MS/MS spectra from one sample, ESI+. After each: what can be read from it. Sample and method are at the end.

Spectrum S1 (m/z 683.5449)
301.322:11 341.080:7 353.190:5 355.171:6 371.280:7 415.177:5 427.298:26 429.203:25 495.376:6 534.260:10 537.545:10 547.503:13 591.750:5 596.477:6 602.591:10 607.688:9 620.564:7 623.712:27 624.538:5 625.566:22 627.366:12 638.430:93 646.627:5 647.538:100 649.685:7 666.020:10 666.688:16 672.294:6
Tentative composition C40H75O8+. Much of the strong signal is not assigned to this ion. Retention 1474 s.

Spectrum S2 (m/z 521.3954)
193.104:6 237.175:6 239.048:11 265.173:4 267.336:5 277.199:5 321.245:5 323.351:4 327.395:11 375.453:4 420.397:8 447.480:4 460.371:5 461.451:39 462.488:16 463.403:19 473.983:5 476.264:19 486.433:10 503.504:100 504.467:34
Tentative composition C30H53N2O5+. This scan alone may not settle the call. Much of the strong signal is not assigned to this ion. Retention 1486 s.

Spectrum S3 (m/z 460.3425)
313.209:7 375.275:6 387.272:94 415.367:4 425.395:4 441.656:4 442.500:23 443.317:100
Tentative composition C28H46NO4+. This scan alone may not settle the call. Much of the strong signal is not assigned to this ion. Retention 1477 s.

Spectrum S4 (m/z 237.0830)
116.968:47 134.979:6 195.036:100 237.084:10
Probably not a sample metabolite as such: calcium adduct ion, CaC8H21O3S+. (p = 0.93). Retention 1450 s.

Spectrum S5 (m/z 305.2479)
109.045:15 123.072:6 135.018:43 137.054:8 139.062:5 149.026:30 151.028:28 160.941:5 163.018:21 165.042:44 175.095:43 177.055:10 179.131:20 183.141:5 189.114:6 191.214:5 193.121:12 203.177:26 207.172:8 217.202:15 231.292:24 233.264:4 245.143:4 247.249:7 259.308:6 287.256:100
Ion formula C20H33O2+; adduct and structure open. This scan alone may not settle the call. Much of the strong signal is not assigned to this ion. Retention 1482 s.

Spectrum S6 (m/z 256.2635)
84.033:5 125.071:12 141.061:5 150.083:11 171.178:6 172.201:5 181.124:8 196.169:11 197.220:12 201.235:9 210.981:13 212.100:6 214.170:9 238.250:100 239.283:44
Tentative composition C16H34NO+. Much of the strong signal is not assigned to this ion. Retention 1447 s.

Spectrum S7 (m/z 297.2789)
91.054:8(C7H7+) 95.085:14(C7H11+) 97.101:14(C7H13+) 107.085:5(C8H11+) 109.101:13(C8H13+) 110.061:3 111.080:6(C7H11O+) 111.117:12(C8H15+) 121.101:8(C9H13+) 123.117:8(C9H15+) 125.097:4(C8H13O+) 135.118:7 137.132:5(C10H17+) 139.112:7(C9H15O+) 149.133:7(C11H17+) 163.148:10(C12H19+) 177.164:5 178.127:4 193.102:5 205.102:6 219.116:7 239.127:4 247.242:9(C18H31+ (loss of CH6O2)) 261.222:5 265.253:6(C18H33O+ (loss of CH4O)) 279.233:8 279.272:4 297.277:100(C19H37O2+ (precursor))
Likely formula C19H36O2 ([M+H]+, ion C19H37O2+). (p = 0.88). Retention 1483 s.

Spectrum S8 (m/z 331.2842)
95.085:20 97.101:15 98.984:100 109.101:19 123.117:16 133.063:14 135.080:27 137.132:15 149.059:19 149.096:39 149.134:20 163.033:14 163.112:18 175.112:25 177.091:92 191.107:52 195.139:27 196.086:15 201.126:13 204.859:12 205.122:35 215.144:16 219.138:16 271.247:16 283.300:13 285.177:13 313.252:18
Tentative composition C19H39O4+. Another ion of the same compound would help confirm this. Retention 1461 s.

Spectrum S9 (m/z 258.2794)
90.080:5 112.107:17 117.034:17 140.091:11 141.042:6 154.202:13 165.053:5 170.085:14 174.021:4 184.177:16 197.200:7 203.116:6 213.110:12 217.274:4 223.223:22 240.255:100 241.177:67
Ion formula C16H36NO+; adduct and structure open. This scan alone may not settle the call. Much of the strong signal is not assigned to this ion. Retention 1493 s.

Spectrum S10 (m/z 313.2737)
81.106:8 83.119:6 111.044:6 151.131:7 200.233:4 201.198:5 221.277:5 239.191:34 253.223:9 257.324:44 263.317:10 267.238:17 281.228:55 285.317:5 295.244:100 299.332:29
Ion formula C19H37O3+; adduct and structure open. This scan alone may not settle the call. Much of the strong signal is not assigned to this ion. Retention 1449 s.

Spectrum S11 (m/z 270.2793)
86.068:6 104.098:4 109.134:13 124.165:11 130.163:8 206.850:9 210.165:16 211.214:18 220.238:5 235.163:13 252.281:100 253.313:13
Tentative composition C17H36NO+. This scan alone may not settle the call. Much of the strong signal is not assigned to this ion. Retention 1459 s.

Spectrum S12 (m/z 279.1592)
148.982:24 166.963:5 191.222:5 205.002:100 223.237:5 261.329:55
Ion formula C16H23O4+; adduct and structure open. This scan alone may not settle the call. Much of the strong signal is not assigned to this ion. Retention 1489 s.

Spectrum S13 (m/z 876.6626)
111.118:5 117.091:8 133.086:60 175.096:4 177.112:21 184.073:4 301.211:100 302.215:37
Tentative composition C44H94NO15+. This scan alone may not settle the call. Much of the strong signal is not assigned to this ion. Retention 1491 s.

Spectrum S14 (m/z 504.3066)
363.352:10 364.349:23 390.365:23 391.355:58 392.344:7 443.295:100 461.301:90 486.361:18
Ion formula C23H48NNaO7P+; adduct and structure open. This scan alone may not settle the call. Retention 1457 s.

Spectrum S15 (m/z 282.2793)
95.085:7(C7H11+) 97.101:12(C7H13+) 100.076:5(C5H10NO+) 109.101:6(C8H13+) 111.081:4(C7H11O+) 111.117:8(C8H15+) 114.091:9(C6H12NO+) 121.101:6(C9H13+) 123.117:4(C9H15+) 125.096:4(C8H13O+) 128.107:8(C7H14NO+) 135.117:9(C10H15+) 137.133:3(C10H17+) 139.112:4(C9H15O+) 142.123:6(C8H16NO+) 149.133:9(C11H17+) 153.128:3(C10H17O+) 156.138:4(C9H18NO+) 163.148:6 170.154:4(C10H20NO+) 177.164:4 184.170:3(C11H22NO+ (loss of C7H14)) 191.180:3 198.186:3(C12H24NO+ (loss of C6H12)) 212.202:3(C13H26NO+ (loss of C5H10)) 247.242:32(C18H31+ (loss of H2O + NH3)) 265.253:28(C18H33O+ (loss of NH3)) 282.280:100(C18H36NO+ (precursor))
Tentatively the lipid FA 18:1 amide (C18H35NO, [M+H]+). (p = 0.61). Retention 1454 s.

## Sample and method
Species: Homo sapiens
Mass spectrometer: LTQ Orbitrap Velos
Study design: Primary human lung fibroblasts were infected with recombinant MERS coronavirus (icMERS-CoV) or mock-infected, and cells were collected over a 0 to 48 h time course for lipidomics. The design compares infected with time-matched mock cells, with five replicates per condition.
Treatment: mock infection (no virus)
Method: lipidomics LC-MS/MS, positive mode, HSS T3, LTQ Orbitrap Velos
Time: 48 h
Material: primary lung fibroblasts
Study: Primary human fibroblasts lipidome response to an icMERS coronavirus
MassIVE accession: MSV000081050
